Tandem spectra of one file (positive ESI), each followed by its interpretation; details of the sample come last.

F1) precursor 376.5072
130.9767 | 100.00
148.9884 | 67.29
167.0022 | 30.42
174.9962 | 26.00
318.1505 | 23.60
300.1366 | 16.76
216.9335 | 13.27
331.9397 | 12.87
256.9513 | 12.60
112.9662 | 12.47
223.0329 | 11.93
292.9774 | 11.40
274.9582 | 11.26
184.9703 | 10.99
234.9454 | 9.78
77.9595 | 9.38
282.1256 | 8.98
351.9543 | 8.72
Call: Reads as inorganic or metal-containing ion. A better scan would help confirm this. RT = 226 s

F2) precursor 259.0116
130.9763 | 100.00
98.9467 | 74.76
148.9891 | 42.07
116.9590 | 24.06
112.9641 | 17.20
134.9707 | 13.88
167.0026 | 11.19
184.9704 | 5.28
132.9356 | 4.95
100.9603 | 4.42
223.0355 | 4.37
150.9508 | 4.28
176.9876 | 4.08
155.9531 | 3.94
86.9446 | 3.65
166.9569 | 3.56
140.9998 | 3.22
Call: Reads as inorganic or metal-containing ion. RT = 238 s

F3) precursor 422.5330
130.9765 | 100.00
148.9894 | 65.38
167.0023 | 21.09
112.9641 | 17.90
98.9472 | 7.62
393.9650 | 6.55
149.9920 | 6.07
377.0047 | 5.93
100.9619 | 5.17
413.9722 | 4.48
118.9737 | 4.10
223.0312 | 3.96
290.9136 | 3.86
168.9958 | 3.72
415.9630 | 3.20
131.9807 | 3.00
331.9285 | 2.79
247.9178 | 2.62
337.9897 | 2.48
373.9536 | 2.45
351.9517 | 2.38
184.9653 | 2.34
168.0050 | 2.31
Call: Reads as inorganic or metal-containing ion. RT = 262 s

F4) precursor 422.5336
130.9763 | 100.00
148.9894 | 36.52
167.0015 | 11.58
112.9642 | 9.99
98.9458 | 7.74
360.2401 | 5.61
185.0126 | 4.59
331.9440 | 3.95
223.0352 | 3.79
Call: Reads as inorganic or metal-containing ion. RT = 297 s

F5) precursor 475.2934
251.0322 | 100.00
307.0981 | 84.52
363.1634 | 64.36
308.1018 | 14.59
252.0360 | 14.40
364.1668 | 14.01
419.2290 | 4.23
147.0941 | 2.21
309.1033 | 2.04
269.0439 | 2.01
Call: Ion formula probably C26H35N8O+. This ion alone may not settle the call. Some main peaks are unassigned, so the spectrum may be mixed. RT = 338 s

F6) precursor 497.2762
497.2761 | 100.00 "C26H34N8NaO+ precursor"
441.2115 | 33.59 "C22H26N8NaO+ loss of C4H8"
442.2139 | 8.97
385.1479 | 2.55
235.0335 | 1.77
443.2210 | 1.17
444.2267 | 1.02
460.2243 | 0.81
Call: Ion formula probably C26H34N8NaO+. A better scan would help confirm this. RT = 339 s

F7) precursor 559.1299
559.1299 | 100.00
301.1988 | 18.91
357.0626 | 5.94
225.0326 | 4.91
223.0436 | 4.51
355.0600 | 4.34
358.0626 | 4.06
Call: Ion formula probably C26H25ClN6NaO3S+. A better scan would help confirm this. RT = 372 s.
Chance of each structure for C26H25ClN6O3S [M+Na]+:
- N#CCCN(C1CCCC1)S(=O)(=O)c1ccc(Nc2ncc3c(n2)-c2ccc(Cl)cc2NC(=O)C3)cc1: 8%
- [C-]#[N+]CCN(C1CCCC1)S(=O)(=O)c1ccc(Nc2ncc3c(n2)-c2ccc(Cl)cc2NC(=O)C3)cc1: 3%
- something else: 89%

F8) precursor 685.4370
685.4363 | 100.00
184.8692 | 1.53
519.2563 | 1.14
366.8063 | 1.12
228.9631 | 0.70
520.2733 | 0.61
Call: Composition C42H63NaO4P+; not identified further. This ion alone may not settle the call. RT = 417 s

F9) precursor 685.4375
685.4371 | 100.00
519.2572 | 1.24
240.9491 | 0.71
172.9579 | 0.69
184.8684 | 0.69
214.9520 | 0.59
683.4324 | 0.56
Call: Composition C42H63NaO4P+; not identified further. This ion alone may not settle the call. RT = 441 s

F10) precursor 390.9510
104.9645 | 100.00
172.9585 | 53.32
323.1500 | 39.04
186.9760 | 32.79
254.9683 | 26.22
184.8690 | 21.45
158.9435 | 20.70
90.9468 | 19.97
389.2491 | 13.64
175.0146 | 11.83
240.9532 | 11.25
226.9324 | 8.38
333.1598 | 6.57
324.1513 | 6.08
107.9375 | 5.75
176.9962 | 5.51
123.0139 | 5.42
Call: Reads as inorganic or metal-containing ion. RT = 455 s

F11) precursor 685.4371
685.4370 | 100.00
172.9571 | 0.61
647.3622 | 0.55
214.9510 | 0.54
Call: Composition C42H63NaO4P+; not identified further. This ion alone may not settle the call. RT = 476 s

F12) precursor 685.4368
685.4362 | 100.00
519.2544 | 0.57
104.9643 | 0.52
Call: Composition C42H63NaO4P+; not identified further. This ion alone may not settle the call. RT = 477 s

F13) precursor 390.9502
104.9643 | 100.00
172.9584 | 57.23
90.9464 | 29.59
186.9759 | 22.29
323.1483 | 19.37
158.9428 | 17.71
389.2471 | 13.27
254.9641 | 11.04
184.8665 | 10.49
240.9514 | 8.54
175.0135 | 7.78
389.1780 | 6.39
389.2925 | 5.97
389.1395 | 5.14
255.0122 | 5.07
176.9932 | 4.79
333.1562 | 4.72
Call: Reads as inorganic or metal-containing ion. RT = 491 s

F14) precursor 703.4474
495.2629 | 100.00 "C28H41NaO4P+"
551.3276 | 86.13
607.3899 | 82.42
663.4569 | 48.78
439.2002 | 18.41 "C24H33NaO4P+"
240.9538 | 15.49
172.9577 | 8.18
186.9722 | 6.65
104.9644 | 6.44
608.4003 | 6.24
196.9790 | 4.45
90.9472 | 4.40
175.0164 | 3.88
552.3362 | 3.68
179.0500 | 3.48
496.2658 | 3.42
64.9471 | 3.38
Call: Ion formula probably C42H65NaO5P+. RT = 511 s

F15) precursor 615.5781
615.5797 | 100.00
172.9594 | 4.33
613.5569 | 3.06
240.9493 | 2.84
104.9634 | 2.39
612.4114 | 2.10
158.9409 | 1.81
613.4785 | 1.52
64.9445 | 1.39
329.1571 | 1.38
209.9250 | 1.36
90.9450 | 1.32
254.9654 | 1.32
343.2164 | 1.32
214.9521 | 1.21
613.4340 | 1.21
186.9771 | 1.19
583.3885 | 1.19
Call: Reads as inorganic or metal-containing ion. A better scan would help confirm this. RT = 530 s

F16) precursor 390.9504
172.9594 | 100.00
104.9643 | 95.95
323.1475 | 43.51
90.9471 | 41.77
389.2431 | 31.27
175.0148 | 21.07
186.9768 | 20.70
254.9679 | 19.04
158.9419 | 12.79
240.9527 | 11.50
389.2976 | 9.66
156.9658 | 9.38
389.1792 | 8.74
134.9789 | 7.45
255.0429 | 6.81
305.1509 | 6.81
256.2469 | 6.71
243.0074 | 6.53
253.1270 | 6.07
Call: Reads as inorganic or metal-containing ion. RT = 540 s

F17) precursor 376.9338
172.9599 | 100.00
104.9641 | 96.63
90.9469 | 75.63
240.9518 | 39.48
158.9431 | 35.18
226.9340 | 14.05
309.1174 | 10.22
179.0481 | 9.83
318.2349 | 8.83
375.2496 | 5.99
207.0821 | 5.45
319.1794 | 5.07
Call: Reads as inorganic or metal-containing ion. RT = 547 s

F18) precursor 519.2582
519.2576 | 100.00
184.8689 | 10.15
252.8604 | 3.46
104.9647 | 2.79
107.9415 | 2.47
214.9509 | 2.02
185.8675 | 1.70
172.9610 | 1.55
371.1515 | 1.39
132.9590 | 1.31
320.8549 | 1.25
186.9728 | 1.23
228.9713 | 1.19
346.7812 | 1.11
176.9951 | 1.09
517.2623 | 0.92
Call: Ion formula probably C27H34F3N4O3+. A better scan would help confirm this. RT = 553 s

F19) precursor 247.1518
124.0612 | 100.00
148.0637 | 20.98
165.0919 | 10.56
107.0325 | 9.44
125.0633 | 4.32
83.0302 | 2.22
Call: Not annotated. RT = 556 s

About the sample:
Species named by the depositors: Skin microbe isolates
Acquired on: impact HD
Preparation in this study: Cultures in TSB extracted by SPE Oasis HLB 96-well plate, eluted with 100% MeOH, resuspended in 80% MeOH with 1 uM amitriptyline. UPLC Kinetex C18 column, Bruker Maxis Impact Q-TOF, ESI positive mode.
Study design: Bacterial and fungal isolates from healthy human skin were grown in TSB and their culture extracts profiled by LC-MS/MS. The dataset is a metabolomic resource of individual isolates, with internal QC runs and no designed comparison groups.
Material: culture extract of skin isolate
Setting: human skin isolate
Extract: SPE HLB, 100% MeOH elution
Medium: TSB
Project: Human Skin Microbiome Isolates
MassIVE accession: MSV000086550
